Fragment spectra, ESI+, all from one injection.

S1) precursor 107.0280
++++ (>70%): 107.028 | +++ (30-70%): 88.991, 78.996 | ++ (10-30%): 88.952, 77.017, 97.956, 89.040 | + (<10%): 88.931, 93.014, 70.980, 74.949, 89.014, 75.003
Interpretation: Neutral losses: C2H4 to 78.996, CH2O to 77.017. tR 0.1 min.

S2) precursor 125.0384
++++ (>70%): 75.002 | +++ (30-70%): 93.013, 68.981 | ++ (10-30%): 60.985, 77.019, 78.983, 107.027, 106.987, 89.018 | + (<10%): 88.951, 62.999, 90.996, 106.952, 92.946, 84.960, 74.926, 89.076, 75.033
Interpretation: Probably not a sample metabolite as such: aluminium adduct ion, AlC2H10O4+. Confidence 0.68. tR 0.1 min.

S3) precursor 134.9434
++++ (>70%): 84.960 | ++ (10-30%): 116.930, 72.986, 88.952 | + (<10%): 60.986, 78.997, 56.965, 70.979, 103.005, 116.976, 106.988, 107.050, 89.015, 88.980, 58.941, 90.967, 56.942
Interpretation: Likely inorganic or metal-containing ion. Confidence 0.80. tR 0.1 min.

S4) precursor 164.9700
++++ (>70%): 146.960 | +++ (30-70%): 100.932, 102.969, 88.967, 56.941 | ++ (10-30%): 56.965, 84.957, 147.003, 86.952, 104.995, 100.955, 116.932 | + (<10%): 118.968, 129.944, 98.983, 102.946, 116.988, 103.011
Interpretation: Likely inorganic or metal-containing ion. Confidence 0.80. tR 0.2 min.

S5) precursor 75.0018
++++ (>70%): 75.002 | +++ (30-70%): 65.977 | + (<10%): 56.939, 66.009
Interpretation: Likely inorganic or metal-containing ion. This scan alone may not settle the call. Confidence 0.74. tR 0.2 min.

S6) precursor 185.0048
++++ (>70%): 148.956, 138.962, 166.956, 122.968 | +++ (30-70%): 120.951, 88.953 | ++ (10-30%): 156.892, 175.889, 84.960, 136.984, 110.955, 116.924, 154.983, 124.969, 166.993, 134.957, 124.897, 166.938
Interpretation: Likely inorganic or metal-containing ion. Confidence 0.80. tR 0.2 min.

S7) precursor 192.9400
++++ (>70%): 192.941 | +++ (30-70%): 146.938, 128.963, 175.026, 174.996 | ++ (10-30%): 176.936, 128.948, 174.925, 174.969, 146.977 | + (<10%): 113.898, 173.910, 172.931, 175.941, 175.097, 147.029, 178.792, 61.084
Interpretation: Likely inorganic or metal-containing ion. This scan alone may not settle the call. Confidence 0.74. tR 0.3 min.

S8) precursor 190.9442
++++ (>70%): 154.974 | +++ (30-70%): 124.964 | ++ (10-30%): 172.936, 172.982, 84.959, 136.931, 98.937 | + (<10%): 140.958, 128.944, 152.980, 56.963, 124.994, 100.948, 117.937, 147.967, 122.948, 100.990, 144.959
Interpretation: Likely inorganic or metal-containing ion. Confidence 0.80. tR 0.3 min.

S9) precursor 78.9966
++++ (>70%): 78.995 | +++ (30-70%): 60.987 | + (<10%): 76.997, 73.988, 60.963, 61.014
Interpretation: Likely inorganic or metal-containing ion. Confidence 0.80. tR 0.4 min.

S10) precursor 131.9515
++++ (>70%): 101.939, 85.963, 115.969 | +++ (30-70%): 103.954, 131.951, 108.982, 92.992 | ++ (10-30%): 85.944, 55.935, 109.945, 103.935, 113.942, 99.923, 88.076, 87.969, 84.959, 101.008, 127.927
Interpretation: Likely inorganic or metal-containing ion. This scan alone may not settle the call. Confidence 0.60. tR 0.4 min.

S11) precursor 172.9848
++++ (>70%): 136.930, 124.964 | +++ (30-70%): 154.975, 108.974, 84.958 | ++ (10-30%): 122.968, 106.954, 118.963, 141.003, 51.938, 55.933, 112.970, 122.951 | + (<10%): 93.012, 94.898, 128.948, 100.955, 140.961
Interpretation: Likely inorganic or metal-containing ion. This scan alone may not settle the call. Confidence 0.78. tR 0.5 min.

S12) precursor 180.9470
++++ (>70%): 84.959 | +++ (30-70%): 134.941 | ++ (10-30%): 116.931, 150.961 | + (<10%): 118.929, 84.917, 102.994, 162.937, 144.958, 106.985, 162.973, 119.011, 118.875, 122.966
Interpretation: Likely inorganic or metal-containing ion. Confidence 0.80. tR 0.6 min.

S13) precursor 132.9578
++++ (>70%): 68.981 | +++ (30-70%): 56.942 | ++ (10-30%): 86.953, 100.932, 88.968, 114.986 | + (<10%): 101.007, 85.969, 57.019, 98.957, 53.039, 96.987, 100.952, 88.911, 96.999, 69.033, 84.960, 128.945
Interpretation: Likely inorganic or metal-containing ion. Confidence 0.80. tR 0.6 min.

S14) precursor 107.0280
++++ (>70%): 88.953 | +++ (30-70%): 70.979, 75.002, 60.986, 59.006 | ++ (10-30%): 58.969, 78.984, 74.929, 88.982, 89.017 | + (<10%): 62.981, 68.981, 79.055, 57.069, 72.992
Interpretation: Neutral losses: H2O to 89.017, CH4O to 75.002, C2H6O to 60.986. tR 0.6 min.

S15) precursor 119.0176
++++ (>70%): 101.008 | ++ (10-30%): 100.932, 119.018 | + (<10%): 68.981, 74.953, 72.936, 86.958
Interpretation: Likely inorganic or metal-containing ion. This scan alone may not settle the call. Confidence 0.76. tR 0.6 min.

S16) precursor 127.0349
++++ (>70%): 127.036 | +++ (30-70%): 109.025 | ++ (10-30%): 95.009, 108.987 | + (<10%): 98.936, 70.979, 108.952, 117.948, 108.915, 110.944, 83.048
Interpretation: Neutral losses: H2O to 109.025, CH4O to 95.009. tR 0.7 min.

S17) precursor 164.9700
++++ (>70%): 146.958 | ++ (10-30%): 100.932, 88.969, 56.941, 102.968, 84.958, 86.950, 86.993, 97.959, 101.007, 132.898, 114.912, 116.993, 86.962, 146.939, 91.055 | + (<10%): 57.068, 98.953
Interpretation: Likely inorganic or metal-containing ion. Confidence 0.80. tR 0.7 min.

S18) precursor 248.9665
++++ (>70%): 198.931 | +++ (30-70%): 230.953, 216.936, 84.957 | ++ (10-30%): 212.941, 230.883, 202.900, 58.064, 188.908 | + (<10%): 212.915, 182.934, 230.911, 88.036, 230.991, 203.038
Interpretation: Likely inorganic or metal-containing ion. Confidence 0.80. tR 0.7 min.

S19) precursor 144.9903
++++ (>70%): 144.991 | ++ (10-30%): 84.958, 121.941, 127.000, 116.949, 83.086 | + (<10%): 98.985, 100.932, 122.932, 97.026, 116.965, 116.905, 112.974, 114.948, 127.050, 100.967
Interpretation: Neutral losses: CH2O2 to 98.985. tR 0.7 min.

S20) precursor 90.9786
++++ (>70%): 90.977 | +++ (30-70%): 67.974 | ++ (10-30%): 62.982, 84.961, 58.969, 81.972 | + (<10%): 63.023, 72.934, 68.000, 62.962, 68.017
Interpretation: Likely inorganic or metal-containing ion. Confidence 0.80. tR 0.9 min.

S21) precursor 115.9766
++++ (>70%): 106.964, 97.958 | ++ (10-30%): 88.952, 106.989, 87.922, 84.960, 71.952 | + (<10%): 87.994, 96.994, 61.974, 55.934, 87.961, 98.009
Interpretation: Likely inorganic or metal-containing ion. Confidence 0.80. tR 1.0 min.

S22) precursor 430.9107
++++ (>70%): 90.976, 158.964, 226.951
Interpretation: Likely inorganic or metal-containing ion. Confidence 0.80. tR 1.1 min.

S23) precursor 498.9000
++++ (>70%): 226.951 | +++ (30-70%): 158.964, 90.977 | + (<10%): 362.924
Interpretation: Probably not a sample metabolite as such: salt cluster ion, C7H3O10F6Na6+. Confidence 0.96. tR 1.1 min.

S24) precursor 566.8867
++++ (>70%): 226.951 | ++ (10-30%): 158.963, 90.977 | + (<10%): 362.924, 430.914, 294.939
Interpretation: Likely inorganic or metal-containing ion. Confidence 0.80. tR 1.1 min.

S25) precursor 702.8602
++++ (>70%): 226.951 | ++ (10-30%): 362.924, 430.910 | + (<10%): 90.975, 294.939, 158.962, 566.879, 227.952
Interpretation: Probably not a sample metabolite as such: salt cluster ion, C7H14O21P2Na9+. This scan alone may not settle the call. Confidence 0.76. tR 1.1 min.

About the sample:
Species: Mus musculus
Instrument: 6545 Q-TOF LC/MS
Study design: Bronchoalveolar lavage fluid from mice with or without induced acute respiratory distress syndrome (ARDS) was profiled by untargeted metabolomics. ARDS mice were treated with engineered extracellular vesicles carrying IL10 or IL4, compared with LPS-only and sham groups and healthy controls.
Latitude and longitude as deposited: 40.00 N, 83.02 W
Material: bronchoalveolar lavage fluid
Extract: chloroform-methanol-water (1:3:1)
Treatment: sham (no EV treatment)
Health: ARDS model
Data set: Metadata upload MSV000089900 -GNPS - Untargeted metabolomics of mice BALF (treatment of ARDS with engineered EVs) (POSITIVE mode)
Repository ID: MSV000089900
